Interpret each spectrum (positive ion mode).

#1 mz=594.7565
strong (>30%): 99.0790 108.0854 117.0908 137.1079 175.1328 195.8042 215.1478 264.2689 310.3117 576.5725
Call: Fragments with one fitting formula: 137.1079 C8H13N2+. tR 9.3 min.

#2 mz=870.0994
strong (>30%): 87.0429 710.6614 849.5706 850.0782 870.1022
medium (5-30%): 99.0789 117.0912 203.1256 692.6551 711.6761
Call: Fragments with one fitting formula: 117.0912 C6H13O2+. tR 9.3 min.

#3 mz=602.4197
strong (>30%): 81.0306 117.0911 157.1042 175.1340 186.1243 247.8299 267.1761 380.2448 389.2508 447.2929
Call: Fragments with one fitting formula: 117.0911 C6H13O2+. tR 9.3 min.

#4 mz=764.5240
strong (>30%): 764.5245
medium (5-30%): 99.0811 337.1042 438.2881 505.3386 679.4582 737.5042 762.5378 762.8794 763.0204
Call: Ion formula probably C43H75NO8P+. A better scan would help confirm this. tR 9.4 min.

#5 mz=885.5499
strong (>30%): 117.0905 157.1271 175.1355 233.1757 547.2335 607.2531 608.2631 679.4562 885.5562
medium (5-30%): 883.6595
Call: Likely formula C55H72N4O6 ([M+H]+, ion C55H73N4O6+). Class: Tetrapyrroles and derivatives. tR 9.4 min.
Peaks: 885.5562 = C55H73N4O6+ (precursor); 608.2631 = C35H36N4O6+•; 607.2531 = C35H35N4O6+; 547.2335 = C33H31N4O4+; 175.1355 = C12H17N+•; 117.0905 = C6H13O2+
Candidates for C55H72N4O6 [M+H]+, with the chance of each: C=CC1=C(C)C2=NC1=CC1=NC(=C(CC)C1=CO)C=c1[nH]c3c(c1C)C(=O)C(C(=O)OC)C=3C1=NC(=C2)C(C)C1CCC(=O)OCC=C(C)CCCC(C)CCCC(C)CCCC(C)C: 0.16; C=CC1=C(C)C2=NC1=CC1=NC(=CC3=NC4=C(C5=NC(=C2)C(C)C5CCC(=O)OCC=C(C)CCCC(C)CCCC(C)CCCC(C)C)C(O)(C(=O)OC)C(=O)C4=C3C)C(CC)=C1C: 0.07; C=CC1=C2C=C3N=C(C=c4[nH]c5c(c4C)C(=O)C(C(=O)OC)C=5C4=NC(=CC(=N2)C1=CO)C(C)C4CCC(=O)OCC=C(C)CCCC(C)CCCC(C)CCCC(C)C)C(CC)=C3C: 0.03; something else: 0.74

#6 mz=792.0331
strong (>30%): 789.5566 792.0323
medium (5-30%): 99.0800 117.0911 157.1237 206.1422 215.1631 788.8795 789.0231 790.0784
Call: Fragments with one fitting formula: 117.0911 C6H13O2+. tR 9.4 min.

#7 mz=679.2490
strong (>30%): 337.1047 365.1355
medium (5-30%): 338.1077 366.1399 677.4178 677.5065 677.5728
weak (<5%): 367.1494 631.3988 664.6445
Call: Ion formula probably C35H35N8O5S+. A better scan would help confirm this. tR 9.4 min.
Candidates for C35H34N8O5S [M+H]+, with the chance of each: [C-]#[N+]C(=Cc1cc2c(s1)-c1ccc(N(C)CCOC(=O)NCc3ccc(COc4nc(N)nc5nc[nH]c45)cc3)cc1C2(C)C)C(=O)OC: 0.11; COC(=O)C(C#N)=Cc1cc2c(s1)-c1ccc(N(C)CCOC(=O)NCc3ccc(COc4nc(N)nc5nc[nH]c45)cc3)cc1C2(C)C: 0.06; something else: 0.83

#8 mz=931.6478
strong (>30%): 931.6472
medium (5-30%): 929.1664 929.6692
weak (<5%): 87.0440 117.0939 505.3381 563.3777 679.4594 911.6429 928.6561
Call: Fragments with one fitting formula: 87.0440 C4H7O2+. tR 9.5 min.

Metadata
Species: Homo sapiens
Acquired on: maXis
Material: feces
Study: Danone fermentation study
